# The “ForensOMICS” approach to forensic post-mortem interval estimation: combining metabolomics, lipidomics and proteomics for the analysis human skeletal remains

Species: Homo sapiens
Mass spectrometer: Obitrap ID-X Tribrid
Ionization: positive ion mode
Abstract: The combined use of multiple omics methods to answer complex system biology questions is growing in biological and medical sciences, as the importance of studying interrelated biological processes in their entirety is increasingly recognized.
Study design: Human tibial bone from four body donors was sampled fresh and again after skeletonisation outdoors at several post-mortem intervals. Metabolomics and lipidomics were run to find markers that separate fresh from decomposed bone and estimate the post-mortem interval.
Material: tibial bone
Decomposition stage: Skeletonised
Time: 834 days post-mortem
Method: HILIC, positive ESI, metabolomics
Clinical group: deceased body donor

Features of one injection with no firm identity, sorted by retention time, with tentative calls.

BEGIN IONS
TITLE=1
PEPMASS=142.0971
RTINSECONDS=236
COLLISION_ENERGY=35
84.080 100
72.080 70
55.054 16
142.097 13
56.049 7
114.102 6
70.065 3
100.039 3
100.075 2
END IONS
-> Likely formula C6H11N3O ([M+H]+, ion C6H12N3O+).
Fragment ions: 55.054 C4H7+ loss of C2H5N3O | 56.049 C3H6N+ loss of C3H6N2O | 72.080 C4H10N+ loss of C2H2N2O | 84.080 C5H10N+ loss of CH2N2O | 114.102 C5H12N3+ loss of CO | 142.097 C6H12N3O+ (precursor)
Structure candidates for C6H11N3O [M+H]+, most likely first: 2-amino-4-propan-2-yl-1,4-dihydroimidazol-5-one, CC(C)C1N=C(N)NC1=O 0.04 | 2-amino-4-propyl-1,4-dihydroimidazol-5-one, CCCC1N=C(N)NC1=O 0.03 | 4-amino-5-ethyl-5-methyl-1H-imidazol-2-one, CCC1(C)NC(=O)N=C1N 0.03 | 2-amino-4-ethyl-4-methyl-1H-imidazol-5-one, CCC1(C)N=C(N)NC1=O 0.03 | none of these 0.87

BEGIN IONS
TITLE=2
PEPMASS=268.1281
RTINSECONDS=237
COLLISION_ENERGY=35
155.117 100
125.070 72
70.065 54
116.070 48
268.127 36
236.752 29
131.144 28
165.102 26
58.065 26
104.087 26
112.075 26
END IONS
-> Likely formula C12H17N3O4 ([M+H]+, ion C12H18N3O4+). Likely class: Carboxylic acids and derivatives. A better scan would help confirm this.
Fragment ions: 58.065 C3H8N+ | 70.065 C4H8N+ | 112.075 C6H10NO+ | 116.070 C5H10NO2+ | 125.070 C6H9N2O+ | 155.117 C8H15N2O+ | 165.102 C9H13N2O+ | 268.127 C12H18N3O4+ (precursor)

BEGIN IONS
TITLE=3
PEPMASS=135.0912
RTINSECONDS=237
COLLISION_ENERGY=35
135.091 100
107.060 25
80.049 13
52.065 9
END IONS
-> Likely formula C8H10N2 ([M+H]+, ion C8H11N2+).
Fragment ions: 80.049 C5H6N+ loss of C3H5N | 107.060 C6H7N2+ loss of C2H4 | 135.091 C8H11N2+ (precursor)
Structure candidates for C8H10N2 [M+H]+, most likely first: 6,7-Dihydro-5-methyl-5H-cyclopenta[b]pyrazine, CC1CCc2nccnc21 0.25 | 4-(azetidin-1-yl)pyridine, c1cc(N2CCC2)ccn1 0.04 | none of these 0.71

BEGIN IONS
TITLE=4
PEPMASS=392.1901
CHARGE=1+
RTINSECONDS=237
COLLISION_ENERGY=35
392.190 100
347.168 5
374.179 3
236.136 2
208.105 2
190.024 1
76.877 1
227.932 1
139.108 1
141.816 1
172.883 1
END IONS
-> Mass differences fit H2O to 374.179, CH3NO to 347.168. Formula: undetermined. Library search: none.

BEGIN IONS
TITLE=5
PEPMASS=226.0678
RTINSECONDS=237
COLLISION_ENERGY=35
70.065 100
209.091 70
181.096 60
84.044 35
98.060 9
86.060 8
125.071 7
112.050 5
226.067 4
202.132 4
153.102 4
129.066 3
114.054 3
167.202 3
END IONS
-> Formula: undetermined. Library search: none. The spectrum may be mixed.

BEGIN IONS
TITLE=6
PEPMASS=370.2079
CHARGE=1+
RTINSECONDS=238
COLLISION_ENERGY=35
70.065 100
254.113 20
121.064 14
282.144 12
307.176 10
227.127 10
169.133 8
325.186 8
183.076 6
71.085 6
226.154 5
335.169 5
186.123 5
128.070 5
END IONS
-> Formula: undetermined. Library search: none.

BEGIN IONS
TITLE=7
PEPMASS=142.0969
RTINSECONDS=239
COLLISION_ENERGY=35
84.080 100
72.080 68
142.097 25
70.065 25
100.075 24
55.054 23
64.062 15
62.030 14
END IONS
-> Likely formula C6H11N3O ([M+H]+, ion C6H12N3O+). The spectrum may be mixed.
Fragment ions: 55.054 C4H7+ loss of C2H5N3O | 70.065 C4H8N+ loss of C2H4N2O | 72.080 C4H10N+ loss of C2H2N2O | 84.080 C5H10N+ loss of CH2N2O | 100.075 C5H10NO+ loss of CH2N2 | 142.097 C6H12N3O+ (precursor)
Structure candidates for C6H11N3O [M+H]+, most likely first: 2-amino-4-propan-2-yl-1,4-dihydroimidazol-5-one, CC(C)C1N=C(N)NC1=O 0.04 | 2-amino-4-propyl-1,4-dihydroimidazol-5-one, CCCC1N=C(N)NC1=O 0.03 | 4-amino-5-ethyl-5-methyl-1H-imidazol-2-one, CCC1(C)NC(=O)N=C1N 0.03 | 2-amino-4-ethyl-4-methyl-1H-imidazol-5-one, CCC1(C)N=C(N)NC1=O 0.03 | none of these 0.87

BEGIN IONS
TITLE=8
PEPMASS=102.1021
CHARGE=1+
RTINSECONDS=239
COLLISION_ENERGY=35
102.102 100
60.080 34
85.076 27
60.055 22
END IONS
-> Tentatively 2-propylguanidine, CCCN=C(N)N (C4H11N3, [M+H]+). Likely class: Organonitrogen compounds.
Fragment ions: 60.080 C3H10N+ loss of CH2N2 | 85.076 C4H9N2+ loss of NH3 | 102.102 C4H12N3+ (precursor)
Structure candidates for C4H11N3 [M+H]+, most likely first: 2-propylguanidine, CCCN=C(N)N 0.53 | none of these 0.47
